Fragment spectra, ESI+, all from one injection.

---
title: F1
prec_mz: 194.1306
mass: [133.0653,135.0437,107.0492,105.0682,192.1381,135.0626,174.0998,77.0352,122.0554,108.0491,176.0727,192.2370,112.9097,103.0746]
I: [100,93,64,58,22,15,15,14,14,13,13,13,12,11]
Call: Tentative composition C10H16N3O+. The call may need more than this one scan. RT 15.1 min.

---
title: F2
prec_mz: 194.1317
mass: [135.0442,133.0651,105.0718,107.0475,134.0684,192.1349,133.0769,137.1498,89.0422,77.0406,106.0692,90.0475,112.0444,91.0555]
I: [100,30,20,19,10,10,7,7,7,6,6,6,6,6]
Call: Formula candidates: C8H21NO2P+ 0.22. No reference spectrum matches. RT 14.6 min.

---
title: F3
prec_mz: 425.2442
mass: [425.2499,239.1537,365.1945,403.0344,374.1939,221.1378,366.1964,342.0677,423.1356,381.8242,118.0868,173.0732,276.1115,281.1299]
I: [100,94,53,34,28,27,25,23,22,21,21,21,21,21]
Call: By mass alone: 118.0868 C5H12NO2+. No confident formula. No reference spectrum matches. RT 14.8 min.

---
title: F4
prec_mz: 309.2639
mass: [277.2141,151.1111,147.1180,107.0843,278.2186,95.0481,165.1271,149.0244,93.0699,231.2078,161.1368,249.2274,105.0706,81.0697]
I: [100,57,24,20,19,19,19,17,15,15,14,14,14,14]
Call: No confident formula. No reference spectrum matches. RT 15.0 min.

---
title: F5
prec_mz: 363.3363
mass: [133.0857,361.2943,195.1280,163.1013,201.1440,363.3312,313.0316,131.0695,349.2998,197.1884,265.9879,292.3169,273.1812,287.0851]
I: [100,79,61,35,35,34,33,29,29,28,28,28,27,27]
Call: No confident formula. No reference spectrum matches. RT 14.9 min.

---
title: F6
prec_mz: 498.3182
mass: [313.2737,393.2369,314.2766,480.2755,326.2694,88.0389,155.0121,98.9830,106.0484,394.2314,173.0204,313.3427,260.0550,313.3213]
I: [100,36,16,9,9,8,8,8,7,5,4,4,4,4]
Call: By mass alone: 106.0484 C3H8NO3+, 88.0389 C3H6NO2+. No confident formula. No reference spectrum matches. RT 14.5 min.

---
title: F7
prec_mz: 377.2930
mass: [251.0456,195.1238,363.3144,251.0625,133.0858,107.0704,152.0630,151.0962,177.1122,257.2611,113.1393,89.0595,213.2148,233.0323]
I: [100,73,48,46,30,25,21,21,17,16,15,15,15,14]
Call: By mass alone: 89.0595 C4H9O2+. No confident formula. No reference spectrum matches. RT 14.9 min.

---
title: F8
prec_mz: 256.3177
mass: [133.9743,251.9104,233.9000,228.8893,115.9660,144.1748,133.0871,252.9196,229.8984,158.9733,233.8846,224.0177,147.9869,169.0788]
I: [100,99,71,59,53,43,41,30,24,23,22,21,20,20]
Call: No confident formula. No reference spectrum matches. RT 14.8 min.

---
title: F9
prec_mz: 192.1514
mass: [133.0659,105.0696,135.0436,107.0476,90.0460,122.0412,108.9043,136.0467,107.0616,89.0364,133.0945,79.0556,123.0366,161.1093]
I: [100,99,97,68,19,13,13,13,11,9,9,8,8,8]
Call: By mass alone: 79.0556 C6H7+. No confident formula. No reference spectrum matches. RT 15.2 min.

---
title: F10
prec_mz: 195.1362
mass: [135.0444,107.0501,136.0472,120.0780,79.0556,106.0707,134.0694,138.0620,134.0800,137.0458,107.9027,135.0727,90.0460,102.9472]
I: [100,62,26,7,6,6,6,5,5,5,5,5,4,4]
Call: No confident formula. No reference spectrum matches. RT 15.1 min.

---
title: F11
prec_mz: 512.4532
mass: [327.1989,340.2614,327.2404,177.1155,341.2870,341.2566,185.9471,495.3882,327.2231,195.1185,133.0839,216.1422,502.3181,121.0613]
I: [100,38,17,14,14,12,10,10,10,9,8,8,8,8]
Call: Tentative composition C34H58NO2+. This scan alone may not settle the call. Much of the strong signal is not assigned to this ion. RT 14.8 min.

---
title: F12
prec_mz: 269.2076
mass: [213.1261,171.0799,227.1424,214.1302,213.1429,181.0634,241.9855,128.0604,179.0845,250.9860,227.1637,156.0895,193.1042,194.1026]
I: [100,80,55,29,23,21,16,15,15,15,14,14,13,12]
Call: Precursor loses C4H8 to 213.1429. No confident formula. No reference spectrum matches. RT 14.7 min.

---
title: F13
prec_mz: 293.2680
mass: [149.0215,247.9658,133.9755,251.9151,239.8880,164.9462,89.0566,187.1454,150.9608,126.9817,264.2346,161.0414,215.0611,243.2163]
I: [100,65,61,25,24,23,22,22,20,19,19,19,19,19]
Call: No confident formula. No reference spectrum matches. RT 14.8 min.

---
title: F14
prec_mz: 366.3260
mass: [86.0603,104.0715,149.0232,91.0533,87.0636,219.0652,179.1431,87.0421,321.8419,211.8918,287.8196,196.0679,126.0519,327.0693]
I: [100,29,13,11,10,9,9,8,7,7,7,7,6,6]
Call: By mass alone: 104.0715 C4H10NO2+, 86.0603 C4H8NO+. No confident formula. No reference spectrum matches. RT 14.6 min.

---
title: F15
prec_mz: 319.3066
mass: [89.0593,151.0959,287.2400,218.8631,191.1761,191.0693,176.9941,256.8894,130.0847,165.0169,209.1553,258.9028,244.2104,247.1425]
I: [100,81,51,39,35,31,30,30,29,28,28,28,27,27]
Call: By mass alone: 89.0593 C4H9O2+. No confident formula. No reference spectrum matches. RT 14.9 min.
